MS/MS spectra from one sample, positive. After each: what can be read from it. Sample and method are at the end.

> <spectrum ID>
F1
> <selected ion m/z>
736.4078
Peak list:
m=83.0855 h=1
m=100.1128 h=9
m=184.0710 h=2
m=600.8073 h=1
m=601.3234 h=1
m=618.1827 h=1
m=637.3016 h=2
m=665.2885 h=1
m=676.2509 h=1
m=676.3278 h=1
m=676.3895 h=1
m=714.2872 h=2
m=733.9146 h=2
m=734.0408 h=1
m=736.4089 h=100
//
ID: Low-mass fragments fit 100.1128 C6H14N+, 83.0855 C6H11+. Elutes at 2.6 min.

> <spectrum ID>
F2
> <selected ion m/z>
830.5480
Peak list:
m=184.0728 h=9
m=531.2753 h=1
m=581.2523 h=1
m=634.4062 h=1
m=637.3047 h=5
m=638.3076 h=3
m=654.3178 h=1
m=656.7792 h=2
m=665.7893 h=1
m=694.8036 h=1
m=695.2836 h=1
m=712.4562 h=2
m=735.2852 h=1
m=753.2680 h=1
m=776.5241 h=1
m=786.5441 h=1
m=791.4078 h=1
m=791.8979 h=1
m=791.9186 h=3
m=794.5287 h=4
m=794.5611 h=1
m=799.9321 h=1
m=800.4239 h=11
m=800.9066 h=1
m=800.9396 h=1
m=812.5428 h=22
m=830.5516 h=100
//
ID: Neutral losses: H2O to 812.5428, 2 H2O to 794.5287. Elutes at 2.7 min.

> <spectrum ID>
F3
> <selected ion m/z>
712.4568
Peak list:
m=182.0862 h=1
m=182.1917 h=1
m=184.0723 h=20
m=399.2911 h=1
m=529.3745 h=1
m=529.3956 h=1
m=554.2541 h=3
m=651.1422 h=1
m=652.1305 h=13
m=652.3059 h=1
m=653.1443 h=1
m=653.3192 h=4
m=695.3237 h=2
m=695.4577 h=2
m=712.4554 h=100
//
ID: Best ion formula, uncertain: C38H67NO9P+. A better scan would help confirm this. Elutes at 2.9 min.

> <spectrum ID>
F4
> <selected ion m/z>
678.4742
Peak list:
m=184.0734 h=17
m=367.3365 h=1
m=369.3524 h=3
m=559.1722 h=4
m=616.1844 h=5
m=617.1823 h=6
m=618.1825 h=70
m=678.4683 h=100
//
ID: Best ion formula, uncertain: C35H69NO9P+. Elutes at 2.9 min.

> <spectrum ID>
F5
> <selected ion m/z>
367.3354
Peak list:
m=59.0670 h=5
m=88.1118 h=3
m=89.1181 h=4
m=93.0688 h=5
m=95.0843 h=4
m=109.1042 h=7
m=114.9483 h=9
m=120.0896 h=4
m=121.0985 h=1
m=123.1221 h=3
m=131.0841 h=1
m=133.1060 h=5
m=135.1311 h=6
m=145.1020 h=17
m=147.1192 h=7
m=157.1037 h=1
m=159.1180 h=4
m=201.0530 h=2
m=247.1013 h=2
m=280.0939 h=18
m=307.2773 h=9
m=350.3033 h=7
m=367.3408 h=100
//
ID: Low-mass fragments fit 159.1180 C12H15+, 145.1020 C11H13+, 88.1118 C5H14N+. Elutes at 3.0 min.

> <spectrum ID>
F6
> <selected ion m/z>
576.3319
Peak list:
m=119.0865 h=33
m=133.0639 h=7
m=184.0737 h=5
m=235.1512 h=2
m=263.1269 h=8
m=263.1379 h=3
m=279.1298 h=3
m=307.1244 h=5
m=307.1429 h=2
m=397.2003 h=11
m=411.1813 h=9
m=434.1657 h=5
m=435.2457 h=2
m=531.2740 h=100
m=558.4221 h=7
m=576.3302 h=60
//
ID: Neutral losses: C2H7N to 531.2740. Low-mass fragments fit 119.0865 C9H11+. Elutes at 3.1 min.

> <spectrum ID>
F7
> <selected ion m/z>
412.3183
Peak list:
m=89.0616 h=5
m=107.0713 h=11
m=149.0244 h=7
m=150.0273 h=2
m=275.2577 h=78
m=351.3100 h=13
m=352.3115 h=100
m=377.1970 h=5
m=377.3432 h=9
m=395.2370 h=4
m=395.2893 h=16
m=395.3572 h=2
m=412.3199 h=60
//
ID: Formula candidates: C22H42N3O4+, score 0.69. The first would be C22H41N3O4 as [M+H]+. If C22H42N3O4+: peaks explained: 395.2893 C22H39N2O4+, 149.0244 C8H5O3+, 107.0713 C4H11O3+. Elutes at 3.2 min.

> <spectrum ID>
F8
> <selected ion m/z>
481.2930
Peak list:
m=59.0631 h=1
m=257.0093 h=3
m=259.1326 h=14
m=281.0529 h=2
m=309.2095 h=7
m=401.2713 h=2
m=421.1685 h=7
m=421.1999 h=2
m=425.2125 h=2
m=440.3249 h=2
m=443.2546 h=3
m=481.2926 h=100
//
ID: Composition C28H42NaO5+; not identified further. Another ion of the same compound would help confirm this. Elutes at 3.3 min.

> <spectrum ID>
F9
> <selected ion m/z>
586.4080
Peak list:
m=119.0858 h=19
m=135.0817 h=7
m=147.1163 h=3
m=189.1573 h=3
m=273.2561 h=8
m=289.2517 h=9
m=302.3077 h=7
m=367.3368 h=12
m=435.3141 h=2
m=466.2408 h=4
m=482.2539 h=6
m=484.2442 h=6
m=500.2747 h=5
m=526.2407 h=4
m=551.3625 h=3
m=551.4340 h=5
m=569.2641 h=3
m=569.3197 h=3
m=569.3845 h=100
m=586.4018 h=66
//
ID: Neutral losses: NH3 to 569.3845. Formula candidates: C33H57NNaO6+, score 0.63; C35H56NO6+, score 0.26. The first would be C33H57NO6 as [M+Na]+. If C33H57NNaO6+: main product ions: 569.3845 C33H54NaO6+, 302.3077 C18H40NO2+, 135.0817 C9H11O+, 119.0858 C9H11+. Elutes at 3.3 min.

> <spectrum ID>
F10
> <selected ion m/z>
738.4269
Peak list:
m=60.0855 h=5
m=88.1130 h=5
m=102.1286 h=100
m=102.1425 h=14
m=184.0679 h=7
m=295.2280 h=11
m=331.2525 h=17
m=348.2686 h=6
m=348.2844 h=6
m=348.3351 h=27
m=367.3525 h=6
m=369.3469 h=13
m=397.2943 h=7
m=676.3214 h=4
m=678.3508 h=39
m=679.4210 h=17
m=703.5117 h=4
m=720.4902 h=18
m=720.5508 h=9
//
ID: Low-mass fragments fit 102.1286 C6H16N+, 88.1130 C5H14N+. Elutes at 3.5 min.

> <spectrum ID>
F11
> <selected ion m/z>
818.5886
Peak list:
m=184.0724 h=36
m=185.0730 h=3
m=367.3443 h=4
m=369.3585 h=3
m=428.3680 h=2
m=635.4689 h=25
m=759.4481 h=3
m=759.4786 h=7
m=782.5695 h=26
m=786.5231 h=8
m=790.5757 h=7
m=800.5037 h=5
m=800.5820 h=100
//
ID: Neutral losses: H2O to 800.5820, 2 H2O to 782.5695. Elutes at 3.6 min.

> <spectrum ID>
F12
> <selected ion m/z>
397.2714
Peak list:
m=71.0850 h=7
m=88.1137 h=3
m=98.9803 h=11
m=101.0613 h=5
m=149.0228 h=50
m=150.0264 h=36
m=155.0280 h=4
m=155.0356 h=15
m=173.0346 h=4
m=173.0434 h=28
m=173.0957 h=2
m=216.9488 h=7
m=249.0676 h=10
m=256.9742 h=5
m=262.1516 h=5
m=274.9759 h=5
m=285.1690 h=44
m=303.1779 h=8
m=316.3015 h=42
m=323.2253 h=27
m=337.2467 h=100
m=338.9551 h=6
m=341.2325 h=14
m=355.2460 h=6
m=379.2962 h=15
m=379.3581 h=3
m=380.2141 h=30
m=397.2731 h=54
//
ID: Composition C21H42KO4+; not identified further. Another ion of the same compound would help confirm this. Much of the strong signal is not assigned to this ion. Elutes at 3.7 min.

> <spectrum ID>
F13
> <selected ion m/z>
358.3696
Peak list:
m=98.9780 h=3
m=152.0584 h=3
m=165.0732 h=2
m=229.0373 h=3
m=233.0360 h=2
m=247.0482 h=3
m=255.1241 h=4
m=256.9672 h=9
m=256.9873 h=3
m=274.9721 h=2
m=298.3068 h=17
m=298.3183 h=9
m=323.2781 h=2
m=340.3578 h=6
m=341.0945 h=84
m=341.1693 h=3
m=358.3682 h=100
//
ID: Best ion formula, uncertain: C22H48NO2+. Elutes at 3.8 min.

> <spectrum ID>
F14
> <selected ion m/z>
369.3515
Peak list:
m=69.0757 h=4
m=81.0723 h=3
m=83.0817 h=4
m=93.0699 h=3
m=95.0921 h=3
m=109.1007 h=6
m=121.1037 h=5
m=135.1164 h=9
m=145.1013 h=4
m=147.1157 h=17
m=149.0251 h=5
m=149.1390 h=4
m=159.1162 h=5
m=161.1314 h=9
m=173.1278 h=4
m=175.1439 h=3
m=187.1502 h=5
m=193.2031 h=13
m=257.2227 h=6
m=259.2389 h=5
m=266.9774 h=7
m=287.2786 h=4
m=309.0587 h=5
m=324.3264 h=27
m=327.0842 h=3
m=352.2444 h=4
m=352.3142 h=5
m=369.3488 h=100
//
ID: Low-mass fragments fit 145.1013 C11H13+, 135.1164 C10H15+, 109.1007 C8H13+, 93.0699 C7H9+. Elutes at 3.8 min.

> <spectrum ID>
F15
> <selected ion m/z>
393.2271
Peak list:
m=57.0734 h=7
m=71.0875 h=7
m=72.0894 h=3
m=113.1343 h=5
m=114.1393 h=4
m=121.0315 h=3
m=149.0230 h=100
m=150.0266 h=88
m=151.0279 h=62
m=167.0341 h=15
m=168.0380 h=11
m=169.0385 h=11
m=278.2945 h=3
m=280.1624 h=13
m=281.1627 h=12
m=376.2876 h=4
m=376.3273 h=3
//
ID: Best ion formula, uncertain: C22H33O6+. This spectrum alone may not be enough to confirm it. Much of the strong signal is not assigned to this ion. Elutes at 3.8 min.

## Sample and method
Species: Rattus norvegicus
Study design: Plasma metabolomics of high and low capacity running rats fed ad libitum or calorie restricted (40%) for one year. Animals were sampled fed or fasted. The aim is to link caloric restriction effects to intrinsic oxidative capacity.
Material: plasma
Method: reversed phase LC-QTOF
Treatment: caloric restriction 40%
Genotype: low capacity runner
Feeding state: Fed
Time: 52 weeks of diet
Data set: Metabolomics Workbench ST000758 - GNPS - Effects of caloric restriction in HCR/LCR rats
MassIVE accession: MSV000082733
